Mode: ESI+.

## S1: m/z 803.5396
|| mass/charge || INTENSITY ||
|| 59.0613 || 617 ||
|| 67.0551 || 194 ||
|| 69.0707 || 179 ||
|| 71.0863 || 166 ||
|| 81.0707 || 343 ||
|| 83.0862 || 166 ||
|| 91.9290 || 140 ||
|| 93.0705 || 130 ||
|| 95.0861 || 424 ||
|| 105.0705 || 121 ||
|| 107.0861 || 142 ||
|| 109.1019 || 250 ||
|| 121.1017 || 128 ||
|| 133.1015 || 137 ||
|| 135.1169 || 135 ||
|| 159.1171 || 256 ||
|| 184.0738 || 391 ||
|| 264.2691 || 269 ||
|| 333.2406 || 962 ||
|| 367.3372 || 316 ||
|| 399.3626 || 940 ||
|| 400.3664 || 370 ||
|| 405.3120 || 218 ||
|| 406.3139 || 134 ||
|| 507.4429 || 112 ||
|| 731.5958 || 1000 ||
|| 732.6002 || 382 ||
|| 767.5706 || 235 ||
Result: By mass alone: 159.1171 C12H15+, 133.1015 C10H13+, 121.1017 C9H13+, 109.1019 C8H13+, 107.0861 C8H11+, 105.0705 C8H9+, 95.0861 C7H11+, 93.0705 C7H9+, 83.0862 C6H11+, 81.0707 C6H9+, 71.0863 C5H11+, 69.0707 C5H9+, 67.0551 C5H7+, 59.0613 C2H7N2+. Elutes at 940 s.

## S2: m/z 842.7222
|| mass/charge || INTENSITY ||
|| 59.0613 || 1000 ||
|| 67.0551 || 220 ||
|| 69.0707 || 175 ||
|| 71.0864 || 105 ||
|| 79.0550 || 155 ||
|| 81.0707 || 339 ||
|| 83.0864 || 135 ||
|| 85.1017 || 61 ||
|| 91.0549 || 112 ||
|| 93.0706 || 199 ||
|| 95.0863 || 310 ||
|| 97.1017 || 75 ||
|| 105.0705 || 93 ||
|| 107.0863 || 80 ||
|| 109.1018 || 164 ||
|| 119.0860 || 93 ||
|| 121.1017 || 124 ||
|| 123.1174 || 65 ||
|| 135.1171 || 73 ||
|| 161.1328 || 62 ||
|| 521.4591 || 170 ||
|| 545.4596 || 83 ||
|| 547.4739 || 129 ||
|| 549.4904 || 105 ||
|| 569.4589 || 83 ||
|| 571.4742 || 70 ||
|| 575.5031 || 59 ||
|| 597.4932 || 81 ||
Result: Ion formula probably C53H96NO6+. Elutes at 942 s.
Annotated peaks: 67.0551 C5H7+ | 69.0707 C5H9+ | 71.0864 C5H11+ | 79.0550 C6H7+ | 81.0707 C6H9+ | 83.0864 C6H11+ | 85.1017 C6H13+ | 91.0549 C7H7+ | 93.0706 C7H9+ | 95.0863 C7H11+ | 97.1017 C7H13+ | 105.0705 C8H9+ | 107.0863 C8H11+ | 109.1018 C8H13+ | 119.0860 C9H11+ | 121.1017 C9H13+ | 123.1174 C9H15+ | 135.1171 C10H15+ | 161.1328 C12H17+ | 521.4591 C33H61O4+ | 545.4596 C35H61O4+ | 547.4739 C35H63O4+ | 549.4904 C35H65O4+ | 569.4589 C37H61O4+ | 571.4742 C37H63O4+ | 575.5031 C37H67O4+ | 597.4932 C39H65O4+

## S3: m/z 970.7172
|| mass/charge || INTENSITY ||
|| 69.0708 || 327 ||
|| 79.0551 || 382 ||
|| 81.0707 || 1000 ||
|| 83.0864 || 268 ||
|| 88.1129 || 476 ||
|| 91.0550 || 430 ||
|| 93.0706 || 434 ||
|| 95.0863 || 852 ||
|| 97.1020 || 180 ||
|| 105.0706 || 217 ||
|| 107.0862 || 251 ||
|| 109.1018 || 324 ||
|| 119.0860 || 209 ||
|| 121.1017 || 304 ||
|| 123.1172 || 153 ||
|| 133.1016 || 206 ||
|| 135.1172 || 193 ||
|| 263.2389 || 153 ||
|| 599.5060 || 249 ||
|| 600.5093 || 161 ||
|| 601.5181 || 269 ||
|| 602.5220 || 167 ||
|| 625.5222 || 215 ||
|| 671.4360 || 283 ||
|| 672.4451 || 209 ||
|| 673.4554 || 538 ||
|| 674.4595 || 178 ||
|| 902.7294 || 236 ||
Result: By mass alone: 135.1172 C10H15+, 133.1016 C10H13+, 123.1172 C9H15+, 121.1017 C9H13+, 119.0860 C9H11+, 109.1018 C8H13+, 107.0862 C8H11+, 105.0706 C8H9+, 97.1020 C7H13+, 95.0863 C7H11+, 93.0706 C7H9+, 91.0550 C7H7+, 88.1129 C5H14N+, 83.0864 C6H11+, 81.0707 C6H9+, 79.0551 C6H7+, 69.0708 C5H9+. Possible markers: 91.0550 (benzyl or tropylium). Elutes at 952 s.

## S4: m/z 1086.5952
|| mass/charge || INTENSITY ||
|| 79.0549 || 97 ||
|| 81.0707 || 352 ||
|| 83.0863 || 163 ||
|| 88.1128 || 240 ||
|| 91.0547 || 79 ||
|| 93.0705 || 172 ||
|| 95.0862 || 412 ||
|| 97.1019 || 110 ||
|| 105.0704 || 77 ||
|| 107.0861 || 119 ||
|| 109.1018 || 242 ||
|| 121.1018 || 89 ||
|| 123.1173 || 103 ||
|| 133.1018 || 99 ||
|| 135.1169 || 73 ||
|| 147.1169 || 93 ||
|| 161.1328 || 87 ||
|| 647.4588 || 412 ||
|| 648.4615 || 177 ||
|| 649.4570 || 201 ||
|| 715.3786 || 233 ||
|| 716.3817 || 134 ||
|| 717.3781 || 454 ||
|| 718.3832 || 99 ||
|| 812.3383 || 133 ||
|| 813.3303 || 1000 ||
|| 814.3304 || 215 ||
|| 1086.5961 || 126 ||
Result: By mass alone: 161.1328 C12H17+, 133.1018 C10H13+, 123.1173 C9H15+, 121.1018 C9H13+, 109.1018 C8H13+, 107.0861 C8H11+, 105.0704 C8H9+, 97.1019 C7H13+, 95.0862 C7H11+, 93.0705 C7H9+, 91.0547 C7H7+, 88.1128 C5H14N+, 83.0863 C6H11+, 81.0707 C6H9+, 79.0549 C6H7+. Elutes at 943 s.

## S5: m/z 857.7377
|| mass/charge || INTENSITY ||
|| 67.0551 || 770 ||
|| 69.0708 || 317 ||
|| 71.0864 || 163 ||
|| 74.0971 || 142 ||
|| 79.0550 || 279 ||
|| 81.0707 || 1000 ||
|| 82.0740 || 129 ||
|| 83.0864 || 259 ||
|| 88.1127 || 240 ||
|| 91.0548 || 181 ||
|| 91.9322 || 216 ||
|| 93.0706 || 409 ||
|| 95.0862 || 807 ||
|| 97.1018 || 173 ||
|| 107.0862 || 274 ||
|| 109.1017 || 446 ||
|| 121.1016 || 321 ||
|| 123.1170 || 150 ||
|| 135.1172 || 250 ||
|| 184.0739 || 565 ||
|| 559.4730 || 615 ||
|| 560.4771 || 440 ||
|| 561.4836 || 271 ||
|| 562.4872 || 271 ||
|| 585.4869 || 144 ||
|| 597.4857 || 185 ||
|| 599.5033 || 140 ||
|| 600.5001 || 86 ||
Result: By mass alone: 135.1172 C10H15+, 123.1170 C9H15+, 121.1016 C9H13+, 109.1017 C8H13+, 107.0862 C8H11+, 97.1018 C7H13+, 95.0862 C7H11+, 93.0706 C7H9+, 91.0548 C7H7+, 88.1127 C5H14N+, 83.0864 C6H11+, 81.0707 C6H9+, 79.0550 C6H7+, 74.0971 C4H12N+, 71.0864 C5H11+, 69.0708 C5H9+, 67.0551 C5H7+. Possible markers: 91.0548 (benzyl or tropylium). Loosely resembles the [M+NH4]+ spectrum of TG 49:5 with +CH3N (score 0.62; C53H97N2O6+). Elutes at 941 s.

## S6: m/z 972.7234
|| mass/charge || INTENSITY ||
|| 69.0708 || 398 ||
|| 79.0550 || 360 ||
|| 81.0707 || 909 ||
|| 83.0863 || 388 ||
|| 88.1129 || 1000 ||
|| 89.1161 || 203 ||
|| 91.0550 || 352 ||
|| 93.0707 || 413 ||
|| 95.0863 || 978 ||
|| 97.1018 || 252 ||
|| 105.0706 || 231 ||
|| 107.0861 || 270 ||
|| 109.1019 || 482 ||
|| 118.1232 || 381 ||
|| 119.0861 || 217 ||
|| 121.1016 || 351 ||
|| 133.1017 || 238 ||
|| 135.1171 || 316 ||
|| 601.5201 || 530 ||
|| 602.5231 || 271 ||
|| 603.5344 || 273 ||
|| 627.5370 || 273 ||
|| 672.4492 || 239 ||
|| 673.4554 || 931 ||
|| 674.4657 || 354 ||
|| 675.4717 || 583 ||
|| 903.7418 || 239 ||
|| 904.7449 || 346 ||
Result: By mass alone: 135.1171 C10H15+, 133.1017 C10H13+, 121.1016 C9H13+, 119.0861 C9H11+, 118.1232 C6H16NO+, 109.1019 C8H13+, 107.0861 C8H11+, 105.0706 C8H9+, 97.1018 C7H13+, 95.0863 C7H11+, 93.0707 C7H9+, 91.0550 C7H7+, 88.1129 C5H14N+, 83.0863 C6H11+, 81.0707 C6H9+, 79.0550 C6H7+, 69.0708 C5H9+. Possible markers: 91.0550 (benzyl or tropylium). Elutes at 970 s.

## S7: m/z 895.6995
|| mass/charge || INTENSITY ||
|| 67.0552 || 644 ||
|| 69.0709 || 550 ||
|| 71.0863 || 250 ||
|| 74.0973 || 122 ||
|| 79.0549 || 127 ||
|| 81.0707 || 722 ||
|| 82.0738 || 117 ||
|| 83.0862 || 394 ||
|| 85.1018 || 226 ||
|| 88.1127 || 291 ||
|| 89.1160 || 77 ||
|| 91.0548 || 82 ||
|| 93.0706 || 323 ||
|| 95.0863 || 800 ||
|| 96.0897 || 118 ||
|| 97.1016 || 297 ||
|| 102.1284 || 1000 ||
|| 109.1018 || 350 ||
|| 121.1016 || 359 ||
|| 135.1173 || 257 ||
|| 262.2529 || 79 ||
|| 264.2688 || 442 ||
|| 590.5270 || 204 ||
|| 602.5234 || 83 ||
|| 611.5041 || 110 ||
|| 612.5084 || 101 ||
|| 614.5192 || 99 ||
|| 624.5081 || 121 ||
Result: By mass alone: 135.1173 C10H15+, 121.1016 C9H13+, 109.1018 C8H13+, 102.1284 C6H16N+, 97.1016 C7H13+, 95.0863 C7H11+, 93.0706 C7H9+, 91.0548 C7H7+, 88.1127 C5H14N+, 85.1018 C6H13+, 83.0862 C6H11+, 81.0707 C6H9+, 79.0549 C6H7+, 74.0973 C4H12N+, 71.0863 C5H11+, 69.0709 C5H9+, 67.0552 C5H7+. Elutes at 997 s.

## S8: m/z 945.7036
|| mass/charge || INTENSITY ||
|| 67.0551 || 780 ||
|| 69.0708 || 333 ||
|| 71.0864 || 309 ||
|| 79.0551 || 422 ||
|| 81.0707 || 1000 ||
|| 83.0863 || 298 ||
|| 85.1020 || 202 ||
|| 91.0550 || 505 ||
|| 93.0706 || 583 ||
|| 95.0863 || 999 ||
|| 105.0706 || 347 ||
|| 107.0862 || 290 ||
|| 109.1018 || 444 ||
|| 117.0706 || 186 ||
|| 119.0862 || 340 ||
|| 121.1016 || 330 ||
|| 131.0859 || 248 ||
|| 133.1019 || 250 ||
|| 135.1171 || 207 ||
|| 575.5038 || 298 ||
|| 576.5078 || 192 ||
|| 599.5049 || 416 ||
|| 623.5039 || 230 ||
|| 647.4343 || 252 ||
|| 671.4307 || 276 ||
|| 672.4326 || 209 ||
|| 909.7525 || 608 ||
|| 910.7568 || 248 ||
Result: By mass alone: 135.1171 C10H15+, 133.1019 C10H13+, 131.0859 C10H11+, 121.1016 C9H13+, 119.0862 C9H11+, 117.0706 C9H9+, 109.1018 C8H13+, 107.0862 C8H11+, 105.0706 C8H9+, 95.0863 C7H11+, 93.0706 C7H9+, 91.0550 C7H7+, 85.1020 C6H13+, 83.0863 C6H11+, 81.0707 C6H9+, 79.0551 C6H7+, 71.0864 C5H11+, 69.0708 C5H9+, 67.0551 C5H7+. Possible markers: 91.0550 (benzyl or tropylium). Elutes at 952 s.

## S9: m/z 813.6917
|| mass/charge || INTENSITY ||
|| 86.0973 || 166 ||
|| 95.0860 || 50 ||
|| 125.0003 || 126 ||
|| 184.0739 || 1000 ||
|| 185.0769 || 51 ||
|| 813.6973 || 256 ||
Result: Ion formula probably C47H94N2O6P+. This scan alone may not settle the call. Elutes at 981 s.
Annotated peaks: 86.0973 C5H12N+ | 95.0860 C7H11+ | 125.0003 C2H6O4P+ | 184.0739 C5H15NO4P+ | 813.6973 C47H94N2O6P+ precursor

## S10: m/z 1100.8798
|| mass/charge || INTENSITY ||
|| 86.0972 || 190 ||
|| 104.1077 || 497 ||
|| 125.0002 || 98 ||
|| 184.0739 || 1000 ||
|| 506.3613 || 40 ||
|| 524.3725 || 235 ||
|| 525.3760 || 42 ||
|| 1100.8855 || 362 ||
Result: By mass alone: 104.1077 C5H14NO+, 86.0972 C5H12N+. Possible markers: 104.1077 (choline). Elutes at 940 s.

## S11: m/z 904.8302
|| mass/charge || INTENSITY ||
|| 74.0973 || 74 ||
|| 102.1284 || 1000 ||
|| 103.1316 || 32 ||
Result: Ion formula probably C57H110NO6+. Elutes at 968 s.

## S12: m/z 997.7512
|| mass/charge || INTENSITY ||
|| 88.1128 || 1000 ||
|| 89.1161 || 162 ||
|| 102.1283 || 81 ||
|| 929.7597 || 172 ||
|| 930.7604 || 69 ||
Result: By mass alone: 102.1283 C6H16N+, 88.1128 C5H14N+. Elutes at 984 s.

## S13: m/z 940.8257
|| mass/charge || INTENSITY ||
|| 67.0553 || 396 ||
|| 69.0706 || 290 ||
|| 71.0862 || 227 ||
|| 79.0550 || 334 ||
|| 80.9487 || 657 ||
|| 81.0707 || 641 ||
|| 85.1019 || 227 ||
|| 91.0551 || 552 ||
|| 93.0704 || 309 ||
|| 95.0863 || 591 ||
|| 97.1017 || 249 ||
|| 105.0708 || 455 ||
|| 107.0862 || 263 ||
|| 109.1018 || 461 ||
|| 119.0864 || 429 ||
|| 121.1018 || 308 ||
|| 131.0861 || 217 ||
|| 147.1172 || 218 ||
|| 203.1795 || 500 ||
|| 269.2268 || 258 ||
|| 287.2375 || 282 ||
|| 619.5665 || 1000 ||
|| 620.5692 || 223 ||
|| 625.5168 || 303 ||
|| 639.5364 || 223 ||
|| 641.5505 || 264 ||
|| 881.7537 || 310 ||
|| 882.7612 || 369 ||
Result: Ion formula probably C60H110NO6+. Elutes at 1012 s.
Annotated peaks: 67.0553 C5H7+ | 69.0706 C5H9+ | 71.0862 C5H11+ | 79.0550 C6H7+ | 81.0707 C6H9+ | 85.1019 C6H13+ | 91.0551 C7H7+ | 93.0704 C7H9+ | 95.0863 C7H11+ | 97.1017 C7H13+ | 105.0708 C8H9+ | 107.0862 C8H11+ | 109.1018 C8H13+ | 119.0864 C9H11+ | 121.1018 C9H13+ | 131.0861 C10H11+ | 147.1172 C11H15+ | 203.1795 C15H23+ | 269.2268 C20H29+ | 287.2375 C20H31O+ | 619.5665 C40H75O4+ | 639.5364 C42H71O4+ | 641.5505 C42H73O4+ | 882.7612 C56H100NO6+ (loss of C4H10)

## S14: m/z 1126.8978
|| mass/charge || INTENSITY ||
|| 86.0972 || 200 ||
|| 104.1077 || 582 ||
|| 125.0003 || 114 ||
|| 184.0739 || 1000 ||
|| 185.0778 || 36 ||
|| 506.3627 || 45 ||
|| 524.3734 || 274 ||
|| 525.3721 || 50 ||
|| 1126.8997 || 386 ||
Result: By mass alone: 104.1077 C5H14NO+, 86.0972 C5H12N+. Possible markers: 104.1077 (choline). Elutes at 944 s.

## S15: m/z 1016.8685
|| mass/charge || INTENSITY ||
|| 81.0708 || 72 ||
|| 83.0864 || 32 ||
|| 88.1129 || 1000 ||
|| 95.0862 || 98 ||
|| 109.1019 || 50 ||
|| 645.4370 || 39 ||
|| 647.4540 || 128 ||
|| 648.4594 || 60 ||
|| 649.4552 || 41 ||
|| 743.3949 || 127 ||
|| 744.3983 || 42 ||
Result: By mass alone: 109.1019 C8H13+, 95.0862 C7H11+, 88.1129 C5H14N+, 81.0708 C6H9+. Elutes at 959 s.

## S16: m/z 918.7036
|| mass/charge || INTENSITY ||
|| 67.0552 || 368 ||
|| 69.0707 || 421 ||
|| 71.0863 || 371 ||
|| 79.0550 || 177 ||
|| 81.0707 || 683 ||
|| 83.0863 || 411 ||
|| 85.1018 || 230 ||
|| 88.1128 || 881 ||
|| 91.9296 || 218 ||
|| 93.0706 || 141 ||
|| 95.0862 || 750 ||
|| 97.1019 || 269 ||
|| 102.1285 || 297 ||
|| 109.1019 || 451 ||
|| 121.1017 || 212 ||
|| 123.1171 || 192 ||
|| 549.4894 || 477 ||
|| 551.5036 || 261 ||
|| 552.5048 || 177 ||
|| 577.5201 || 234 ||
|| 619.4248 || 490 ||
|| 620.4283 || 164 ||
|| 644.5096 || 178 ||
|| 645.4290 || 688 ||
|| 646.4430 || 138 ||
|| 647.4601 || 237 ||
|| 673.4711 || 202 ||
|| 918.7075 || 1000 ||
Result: By mass alone: 123.1171 C9H15+, 121.1017 C9H13+, 109.1019 C8H13+, 102.1285 C6H16N+, 97.1019 C7H13+, 95.0862 C7H11+, 93.0706 C7H9+, 88.1128 C5H14N+, 85.1018 C6H13+, 83.0863 C6H11+, 81.0707 C6H9+, 79.0550 C6H7+, 71.0863 C5H11+, 69.0707 C5H9+, 67.0552 C5H7+. Elutes at 965 s.

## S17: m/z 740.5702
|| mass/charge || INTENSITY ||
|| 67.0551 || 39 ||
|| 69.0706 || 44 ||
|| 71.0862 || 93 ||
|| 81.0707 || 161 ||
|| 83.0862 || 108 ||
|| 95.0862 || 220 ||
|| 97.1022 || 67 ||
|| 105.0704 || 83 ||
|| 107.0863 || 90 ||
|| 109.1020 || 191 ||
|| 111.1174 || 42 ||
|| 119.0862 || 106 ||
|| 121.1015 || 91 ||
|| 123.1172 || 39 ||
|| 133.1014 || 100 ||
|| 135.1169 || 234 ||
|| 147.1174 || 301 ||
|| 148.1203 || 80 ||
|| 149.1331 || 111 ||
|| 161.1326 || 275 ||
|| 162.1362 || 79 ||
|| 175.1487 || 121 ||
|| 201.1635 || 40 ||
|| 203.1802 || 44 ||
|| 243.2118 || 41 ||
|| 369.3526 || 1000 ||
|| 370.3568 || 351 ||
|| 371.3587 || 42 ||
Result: By mass alone: 149.1331 C11H17+, 147.1174 C11H15+, 133.1014 C10H13+, 121.1015 C9H13+, 119.0862 C9H11+, 109.1020 C8H13+, 107.0863 C8H11+, 105.0704 C8H9+, 97.1022 C7H13+, 95.0862 C7H11+, 83.0862 C6H11+, 81.0707 C6H9+, 71.0862 C5H11+. Elutes at 1008 s.

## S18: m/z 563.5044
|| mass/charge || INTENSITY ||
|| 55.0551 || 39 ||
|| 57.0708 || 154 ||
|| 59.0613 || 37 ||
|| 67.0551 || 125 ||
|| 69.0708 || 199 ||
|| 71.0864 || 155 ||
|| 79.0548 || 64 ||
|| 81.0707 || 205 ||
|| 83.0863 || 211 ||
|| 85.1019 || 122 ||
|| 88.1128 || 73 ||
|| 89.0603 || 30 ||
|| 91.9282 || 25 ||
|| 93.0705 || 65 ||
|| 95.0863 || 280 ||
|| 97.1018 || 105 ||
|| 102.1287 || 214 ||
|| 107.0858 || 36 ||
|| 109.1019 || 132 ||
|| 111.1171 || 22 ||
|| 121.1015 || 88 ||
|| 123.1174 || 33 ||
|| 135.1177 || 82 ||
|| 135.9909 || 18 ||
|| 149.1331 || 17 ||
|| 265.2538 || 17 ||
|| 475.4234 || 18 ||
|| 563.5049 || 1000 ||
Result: C36H67O4+; most likely C36H68O5 as [M+H-H2O]+. No structure assigned. Elutes at 999 s.
Annotated peaks: 55.0551 C4H7+ | 57.0708 C4H9+ | 67.0551 C5H7+ | 69.0708 C5H9+ | 71.0864 C5H11+ | 79.0548 C6H7+ | 81.0707 C6H9+ | 83.0863 C6H11+ | 85.1019 C6H13+ | 93.0705 C7H9+ | 95.0863 C7H11+ | 97.1018 C7H13+ | 107.0858 C8H11+ | 109.1019 C8H13+ | 111.1171 C8H15+ | 121.1015 C9H13+ | 123.1174 C9H15+ | 135.1177 C10H15+ | 149.1331 C11H17+ | 265.2538 C18H33O+ | 563.5049 C36H67O4+ precursor

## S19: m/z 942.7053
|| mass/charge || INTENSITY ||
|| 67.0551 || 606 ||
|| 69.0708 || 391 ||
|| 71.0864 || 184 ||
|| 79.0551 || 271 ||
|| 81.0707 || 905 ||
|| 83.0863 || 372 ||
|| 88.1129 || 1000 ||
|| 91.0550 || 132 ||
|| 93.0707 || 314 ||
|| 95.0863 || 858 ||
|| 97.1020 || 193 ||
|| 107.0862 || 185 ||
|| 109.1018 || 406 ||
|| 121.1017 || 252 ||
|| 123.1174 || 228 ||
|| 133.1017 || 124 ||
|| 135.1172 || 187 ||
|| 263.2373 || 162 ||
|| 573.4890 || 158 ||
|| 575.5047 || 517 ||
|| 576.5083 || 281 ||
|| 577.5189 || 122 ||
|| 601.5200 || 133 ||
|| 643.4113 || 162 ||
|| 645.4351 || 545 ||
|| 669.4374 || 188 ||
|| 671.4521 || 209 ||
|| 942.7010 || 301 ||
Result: By mass alone: 135.1172 C10H15+, 133.1017 C10H13+, 123.1174 C9H15+, 121.1017 C9H13+, 109.1018 C8H13+, 107.0862 C8H11+, 97.1020 C7H13+, 95.0863 C7H11+, 93.0707 C7H9+, 91.0550 C7H7+, 88.1129 C5H14N+, 83.0863 C6H11+, 81.0707 C6H9+, 79.0551 C6H7+, 71.0864 C5H11+, 69.0708 C5H9+, 67.0551 C5H7+. Elutes at 948 s.

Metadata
Organism: Homo sapiens
Mass spectrometer: Q-Exactive
Preparation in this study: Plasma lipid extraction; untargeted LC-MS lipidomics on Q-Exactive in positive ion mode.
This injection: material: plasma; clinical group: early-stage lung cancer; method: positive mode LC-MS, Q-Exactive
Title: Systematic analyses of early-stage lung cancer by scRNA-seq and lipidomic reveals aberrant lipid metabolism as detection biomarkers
